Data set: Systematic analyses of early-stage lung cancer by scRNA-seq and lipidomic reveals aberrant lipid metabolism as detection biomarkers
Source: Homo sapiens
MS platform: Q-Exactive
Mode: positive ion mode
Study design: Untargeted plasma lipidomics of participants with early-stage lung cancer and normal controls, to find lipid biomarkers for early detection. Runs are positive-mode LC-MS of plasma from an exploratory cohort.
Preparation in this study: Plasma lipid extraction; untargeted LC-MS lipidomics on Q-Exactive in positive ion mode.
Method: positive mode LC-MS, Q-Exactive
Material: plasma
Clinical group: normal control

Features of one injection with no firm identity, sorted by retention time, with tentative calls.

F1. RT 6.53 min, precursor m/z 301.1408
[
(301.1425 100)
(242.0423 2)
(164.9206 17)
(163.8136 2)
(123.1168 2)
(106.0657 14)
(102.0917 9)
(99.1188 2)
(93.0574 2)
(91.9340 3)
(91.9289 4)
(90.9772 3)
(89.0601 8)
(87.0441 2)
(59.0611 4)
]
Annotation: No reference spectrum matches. No formula scored well. By mass alone: 106.0657 C7H8N+, 89.0601 C4H9O2+, 87.0441 C4H7O2+, 59.0611 C2H7N2+. Possible markers: 89.0601 (polyethylene glycol unit).

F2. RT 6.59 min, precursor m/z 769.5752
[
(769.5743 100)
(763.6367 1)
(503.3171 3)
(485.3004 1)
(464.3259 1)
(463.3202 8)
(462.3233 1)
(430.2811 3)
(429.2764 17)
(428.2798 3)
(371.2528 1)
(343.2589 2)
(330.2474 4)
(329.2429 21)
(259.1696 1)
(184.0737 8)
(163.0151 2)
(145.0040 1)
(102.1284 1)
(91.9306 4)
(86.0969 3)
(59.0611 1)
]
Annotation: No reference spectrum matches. No formula scored well. By mass alone: 102.1284 C6H16N+, 86.0969 C5H12N+, 59.0611 C2H7N2+.

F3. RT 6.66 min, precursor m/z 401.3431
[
(401.3415 100) (precursor)
(383.3305 46) (C27H43O+ (loss of H2O))
(177.1277 33) (C12H17O+)
(173.1323 6) (C13H17+)
(149.0960 8) (C10H13O+)
(147.1169 5) (C11H15+)
(145.1012 7) (C11H13+)
(129.0548 6)
(123.1172 6) (C9H15+)
(119.0855 5) (C9H11+)
(111.0443 7) (C6H7O2+)
(109.1015 14) (C8H13+)
(107.0860 6) (C8H11+)
(105.0703 5) (C8H9+)
(97.0654 48) (C6H9O+)
(95.0862 29) (C7H11+)
(85.1017 5) (C6H13+)
(83.0861 16) (C6H11+)
(81.0705 19) (C6H9+)
(71.0861 21) (C5H11+)
(69.0705 7) (C5H9+)
(57.0706 17) (C4H9+)
]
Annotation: Ion formula C27H45O2+; adduct and structure open. A better scan would help confirm this. Confidence 0.91.
